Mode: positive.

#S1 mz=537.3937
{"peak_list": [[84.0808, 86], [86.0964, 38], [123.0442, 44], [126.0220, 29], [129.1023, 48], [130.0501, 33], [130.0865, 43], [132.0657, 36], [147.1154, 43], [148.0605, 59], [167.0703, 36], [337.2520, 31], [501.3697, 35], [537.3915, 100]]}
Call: Tentative composition C30H53N2O6+. It comes off at 210 s.
Chance of each structure for C30H52N2O6 [M+H]+: Lys-CA, CC(CCC(=O)NC(CCCCN)C(=O)O)C1CCC2C3C(O)CC4CC(O)CCC4(C)C3CC(O)C12C, p=7% | Lys-bMCA, CC(CCC(=O)NC(CCCCN)C(=O)O)C1CCC2C3C(O)C(O)C4CC(O)CCC4(C)C3CCC12C (in silico), p=7% | something else, p=86%
Peak assignments: 84.0808 = C5H10N+ | 86.0964 = C5H12N+ | 123.0442 = C7H7O2+ | 129.1023 = C6H13N2O+ | 130.0501 = C5H8NO3+ | 130.0865 = C6H12NO2+ | 132.0657 = C5H10NO3+ | 148.0605 = C5H10NO4+ | 167.0703 = C9H11O3+ | 501.3697 = C30H49N2O4+ (loss of 2 H2O) | 537.3915 = precursor

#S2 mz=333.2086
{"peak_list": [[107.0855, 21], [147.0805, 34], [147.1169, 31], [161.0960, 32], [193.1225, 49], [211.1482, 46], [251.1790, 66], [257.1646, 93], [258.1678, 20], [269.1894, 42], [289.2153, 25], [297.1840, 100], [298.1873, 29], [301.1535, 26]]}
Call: Ion formula C20H29O4+; adduct and structure open. A better scan would help confirm this. It comes off at 202 s.
Peak assignments: 107.0855 = C8H11+ | 147.0805 = C10H11O+ (loss of C10H18O3) | 147.1169 = C11H15+ (loss of C9H14O4) | 161.0960 = C11H13O+ (loss of C9H16O3) | 193.1225 = C12H17O2+ (loss of C8H12O2) | 211.1482 = C16H19+ (loss of C4H10O4) | 251.1790 = C19H23+ (loss of CH6O4) | 269.1894 = C19H25O+ (loss of CH2O2 + H2O) | 289.2153 = C19H29O2+ (loss of CO2) | 297.1840 = C20H25O2+ (loss of 2 H2O)

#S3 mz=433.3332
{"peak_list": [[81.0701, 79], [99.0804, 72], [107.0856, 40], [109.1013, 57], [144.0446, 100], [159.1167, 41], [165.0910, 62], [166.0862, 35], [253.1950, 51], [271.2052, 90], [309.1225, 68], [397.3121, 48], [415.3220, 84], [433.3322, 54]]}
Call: Precursor loses H2O to 415.3220, 2 H2O to 397.3121. Low-mass fragments fit 159.1167 C12H15+, 109.1013 C8H13+, 107.0856 C8H11+, 81.0701 C6H9+. It comes off at 229 s.

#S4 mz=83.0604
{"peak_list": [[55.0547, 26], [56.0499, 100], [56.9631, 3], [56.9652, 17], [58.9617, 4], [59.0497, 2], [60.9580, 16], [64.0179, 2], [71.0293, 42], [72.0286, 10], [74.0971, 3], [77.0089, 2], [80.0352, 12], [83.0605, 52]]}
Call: C4H7N2+; most likely C4H6N2 as [M+H]+. No structure assigned. It comes off at 196 s.

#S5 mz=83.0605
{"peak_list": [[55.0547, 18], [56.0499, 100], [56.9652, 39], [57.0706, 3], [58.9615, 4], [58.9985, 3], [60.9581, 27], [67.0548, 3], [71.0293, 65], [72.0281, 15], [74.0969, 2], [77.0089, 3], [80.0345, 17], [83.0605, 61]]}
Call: Ion formula C4H7N2+; adduct and structure open. A better scan would help confirm this. It comes off at 218 s.

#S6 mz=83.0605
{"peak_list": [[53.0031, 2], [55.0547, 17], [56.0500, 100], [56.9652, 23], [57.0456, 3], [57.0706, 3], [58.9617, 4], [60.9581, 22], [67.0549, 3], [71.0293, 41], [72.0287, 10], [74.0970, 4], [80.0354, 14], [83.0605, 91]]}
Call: Ion formula C4H7N2+; adduct and structure open. A better scan would help confirm this. It comes off at 241 s.

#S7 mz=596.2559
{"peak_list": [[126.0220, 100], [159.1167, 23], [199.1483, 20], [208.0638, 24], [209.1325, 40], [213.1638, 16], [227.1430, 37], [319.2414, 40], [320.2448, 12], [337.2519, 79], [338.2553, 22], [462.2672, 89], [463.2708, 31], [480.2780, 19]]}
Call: [M+H]+ of C26H45NO10S2; a weak lead is 3-Sulfocholyltaurine, CC(CCC(=O)NCCS(=O)(=O)O)C1CCC2C3C(O)CC4CC(OS(=O)(=O)O)CCC4(C)C3CC(O)C12C or something close to it. Class: Steroids and steroid derivatives. It comes off at 207 s.
Chance of each structure for C26H45NO10S2 [M+H]+: 3-Sulfocholyltaurine, CC(CCC(=O)NCCS(=O)(=O)O)C1CCC2C3C(O)CC4CC(OS(=O)(=O)O)CCC4(C)C3CC(O)C12C, p=23% | CC(CCC(=O)NCCS(=O)(=O)O)C1CCC2C3C(OS(=O)(=O)O)CC4CC(O)CCC4(C)C3CC(O)C12C, p=12% | CC(CCC(=O)NCCS(=O)(=O)O)C1CCC2C3C(OS(=O)(=O)O)C(O)C4CC(O)CCC4(C)C3CCC12C, p=4% | something else, p=61%
Peak assignments: 126.0220 = C2H8NO3S+ | 159.1167 = C12H15+ | 199.1483 = C15H19+ | 208.0638 = C7H14NO4S+ | 209.1325 = C16H17+ | 213.1638 = C16H21+ | 227.1430 = C16H19O+ | 319.2414 = C24H31+ | 337.2519 = C24H33O+ | 462.2672 = C22H40NO9+ (loss of C4H6OS2) | 480.2780 = C22H42NO10+ (loss of C4H4S2)

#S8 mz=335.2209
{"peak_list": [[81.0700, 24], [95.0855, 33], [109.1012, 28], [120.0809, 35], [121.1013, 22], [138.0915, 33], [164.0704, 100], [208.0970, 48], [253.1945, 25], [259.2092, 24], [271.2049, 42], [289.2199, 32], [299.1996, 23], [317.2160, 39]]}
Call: Precursor loses 2 H2O to 299.1996, CH2O2 + H2O to 271.2049. Low-mass fragments fit 121.1013 C9H13+, 120.0809 C8H10N+, 109.1012 C8H13+, 95.0855 C7H11+, 81.0700 C6H9+. Often a marker: 120.0809 (phenylalanine immonium); isomers are possible. It comes off at 213 s.

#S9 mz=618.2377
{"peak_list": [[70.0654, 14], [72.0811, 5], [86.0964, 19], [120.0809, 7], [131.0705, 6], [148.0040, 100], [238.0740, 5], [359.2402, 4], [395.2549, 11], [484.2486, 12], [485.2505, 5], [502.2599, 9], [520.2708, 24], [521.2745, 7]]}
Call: [M+Na]+ of C26H45NO10S2; a weak lead is 3-Sulfocholyltaurine, CC(CCC(=O)NCCS(=O)(=O)O)C1CCC2C3C(O)CC4CC(OS(=O)(=O)O)CCC4(C)C3CC(O)C12C or something close to it. Class: Steroids and steroid derivatives. It comes off at 207 s.
Chance of each structure for C26H45NO10S2 [M+Na]+: 3-Sulfocholyltaurine, CC(CCC(=O)NCCS(=O)(=O)O)C1CCC2C3C(O)CC4CC(OS(=O)(=O)O)CCC4(C)C3CC(O)C12C, p=13% | CC(CCC(=O)NCCS(=O)(=O)O)C1CCC2C3C(OS(=O)(=O)O)CC4CC(O)CCC4(C)C3CC(O)C12C, p=9% | CC(CCC(=O)NCCS(=O)(=O)O)C1CCC2C3C(OS(=O)(=O)O)C(O)C4CC(O)CCC4(C)C3CCC12C, p=7% | something else, p=71%
Peak assignments: 70.0654 = C4H8N+ | 72.0811 = C4H10N+ | 86.0964 = C5H12N+ | 120.0809 = C8H10N+ | 131.0705 = C6H11O3+ | 238.0740 = C8H16NO5S+ | 520.2708 = C26H43NNaO6S+ (loss of H2O4S)

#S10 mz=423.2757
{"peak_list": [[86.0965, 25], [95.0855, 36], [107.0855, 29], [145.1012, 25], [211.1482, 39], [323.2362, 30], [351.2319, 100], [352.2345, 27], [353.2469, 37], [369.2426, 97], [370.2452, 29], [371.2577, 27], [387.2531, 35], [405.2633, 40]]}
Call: Precursor loses 2 H2O to 387.2531, 3 H2O to 369.2426. Low-mass fragments fit 145.1012 C11H13+, 107.0855 C8H11+, 95.0855 C7H11+, 86.0965 C5H12N+. Often a marker: 86.0965 (leucine or isoleucine immonium); isomers are possible. Formula candidates: C25H35N4O2+, score 0.22. It comes off at 209 s.

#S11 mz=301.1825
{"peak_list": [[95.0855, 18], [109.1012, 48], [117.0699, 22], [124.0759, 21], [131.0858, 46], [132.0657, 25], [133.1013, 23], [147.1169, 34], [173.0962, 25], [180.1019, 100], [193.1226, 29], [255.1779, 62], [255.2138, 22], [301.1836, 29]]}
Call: Precursor loses CH2O2 to 255.1779. Low-mass fragments fit 109.1012 C8H13+, 95.0855 C7H11+. It comes off at 235 s.

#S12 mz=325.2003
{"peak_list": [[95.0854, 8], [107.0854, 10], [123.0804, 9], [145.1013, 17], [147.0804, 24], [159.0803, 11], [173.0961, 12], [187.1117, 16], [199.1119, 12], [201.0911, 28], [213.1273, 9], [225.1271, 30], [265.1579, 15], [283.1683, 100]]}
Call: Ion formula C18H29O5+; adduct and structure open. A better scan would help confirm this. Some main peaks are unassigned, so the spectrum may be mixed. It comes off at 200 s.

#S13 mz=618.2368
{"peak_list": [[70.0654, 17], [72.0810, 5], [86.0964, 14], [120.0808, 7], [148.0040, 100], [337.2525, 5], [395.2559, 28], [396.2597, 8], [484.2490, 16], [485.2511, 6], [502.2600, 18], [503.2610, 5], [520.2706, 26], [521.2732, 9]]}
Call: [M+Na]+ of C26H45NO10S2; a weak lead is 3-Sulfocholyltaurine, CC(CCC(=O)NCCS(=O)(=O)O)C1CCC2C3C(O)CC4CC(OS(=O)(=O)O)CCC4(C)C3CC(O)C12C or something close to it. Class: Steroids and steroid derivatives. It comes off at 194 s.
Chance of each structure for C26H45NO10S2 [M+Na]+: 3-Sulfocholyltaurine, CC(CCC(=O)NCCS(=O)(=O)O)C1CCC2C3C(O)CC4CC(OS(=O)(=O)O)CCC4(C)C3CC(O)C12C, p=14% | CC(CCC(=O)NCCS(=O)(=O)O)C1CCC2C3C(OS(=O)(=O)O)CC4CC(O)CCC4(C)C3CC(O)C12C, p=4% | something else, p=82%
Peak assignments: 70.0654 = C4H8N+ | 72.0810 = C4H10N+ | 86.0964 = C5H12N+ | 120.0808 = C8H10N+ | 520.2706 = C26H43NNaO6S+ (loss of H2O4S)

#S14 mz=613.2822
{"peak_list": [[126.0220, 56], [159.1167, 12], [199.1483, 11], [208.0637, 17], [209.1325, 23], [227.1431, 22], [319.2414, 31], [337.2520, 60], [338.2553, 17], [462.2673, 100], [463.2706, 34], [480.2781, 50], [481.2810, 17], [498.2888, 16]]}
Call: [M+NH4]+ of C26H45NO10S2; a weak lead is 3-Sulfocholyltaurine, CC(CCC(=O)NCCS(=O)(=O)O)C1CCC2C3C(O)CC4CC(OS(=O)(=O)O)CCC4(C)C3CC(O)C12C or something close to it. Class: Steroids and steroid derivatives. It comes off at 206 s.
Chance of each structure for C26H45NO10S2 [M+NH4]+: 3-Sulfocholyltaurine, CC(CCC(=O)NCCS(=O)(=O)O)C1CCC2C3C(O)CC4CC(OS(=O)(=O)O)CCC4(C)C3CC(O)C12C, p=28% | CC(CCC(=O)NCCS(=O)(=O)O)C1CCC2C3C(OS(=O)(=O)O)CC4CC(O)CCC4(C)C3CC(O)C12C, p=14% | CC(CCC(=O)NCCS(=O)(=O)O)C1CCC2C3C(O)CC4CC(O)CCC4(C)C3CC(OS(=O)(=O)O)C12C (in silico), p=3% | something else, p=55%
Peak assignments: 126.0220 = C2H8NO3S+ | 159.1167 = C12H15+ | 199.1483 = C15H19+ | 208.0637 = C7H14NO4S+ | 227.1431 = C16H19O+ | 462.2673 = C22H40NO9+ (loss of C4H9NOS2) | 498.2888 = C23H48NO6S2+ (loss of C3HNO4)

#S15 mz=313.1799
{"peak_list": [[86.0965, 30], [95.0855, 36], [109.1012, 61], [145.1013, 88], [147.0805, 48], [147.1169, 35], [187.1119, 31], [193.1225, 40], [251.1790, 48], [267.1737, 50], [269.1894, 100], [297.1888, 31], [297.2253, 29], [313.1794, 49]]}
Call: Precursor loses CO2 to 269.1894, CH2O2 to 267.1737. Low-mass fragments fit 147.1169 C11H15+, 145.1013 C11H13+, 109.1012 C8H13+, 95.0855 C7H11+, 86.0965 C5H12N+. Often a marker: 86.0965 (leucine or isoleucine immonium); isomers are possible. It comes off at 213 s.

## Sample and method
Organism: Mus musculus
MS platform: Q-Exactive
Preparation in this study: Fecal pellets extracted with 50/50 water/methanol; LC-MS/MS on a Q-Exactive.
Genotype: LDLR knockout
Setting: On counter
Treatment: room air control
Latitude and longitude as deposited: 32.84 N, 117.26 W
Material: feces
Dose: 8 weeks
Time: collection 10
Cage: 4
Medium: high-fat diet
Extract: 50/50 water/methanol
Dataset: Mouse Fecal Metabolites
MassIVE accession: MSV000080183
